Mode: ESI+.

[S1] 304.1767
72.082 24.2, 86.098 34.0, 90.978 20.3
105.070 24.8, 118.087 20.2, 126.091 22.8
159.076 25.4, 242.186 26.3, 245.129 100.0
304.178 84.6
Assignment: Ion formula probably C15H22N5O2+. The call may need more than this one scan. Confidence 0.62. RT 8.8 min.
Ranked candidates for C15H21N5O2 [M+H]+: N=C(N)NCCCC1NC(=O)C(Cc2ccccc2)NC1=O, p=0.40; something else, p=0.60

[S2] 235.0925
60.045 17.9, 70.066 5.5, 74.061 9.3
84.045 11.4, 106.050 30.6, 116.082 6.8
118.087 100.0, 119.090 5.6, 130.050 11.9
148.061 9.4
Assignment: Neutral losses: C5H7NO3 to 106.050. [M+H]+ of C8H14N2O6; a weak lead is NC(CCC(=O)NC(CO)C(=O)O)C(=O)O or something close to it. Confidence 0.50. RT 8.9 min.
Ranked candidates for C8H14N2O6 [M+H]+: NC(CCC(=O)NC(CO)C(=O)O)C(=O)O, p=0.35; something else, p=0.65

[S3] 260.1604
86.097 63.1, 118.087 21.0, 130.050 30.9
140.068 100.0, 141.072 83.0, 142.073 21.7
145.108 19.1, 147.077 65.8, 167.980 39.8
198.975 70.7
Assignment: C11H22N3O4+; most likely C11H21N3O4 as [M+H]+. No structure assigned. Some main peaks are unassigned, so the spectrum may be mixed. RT 8.9 min.

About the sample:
Organism: Streptomyces nojiriensis
Acquired on: Q Exactive HF
Preparation in this study: Culture extract analysed by LC-MS/MS on a Q Exactive HF; HPLC with UV detection at 310 and 420 nm; molecular networking on GNPS.
Run details: strain: JCM 3382; genotype: wild type; material: culture extract; genome: CP071139
Study: LC-MS/MS analaysis of Streptomyces nojiriensis JCM 3382 for secondary metabolite screening
Keywords: Streptomyces nojiriensis JCM 3382, antibiotics, nojirimycin, biosynthetic gene cluster, secondary metabolism, comparative genomics
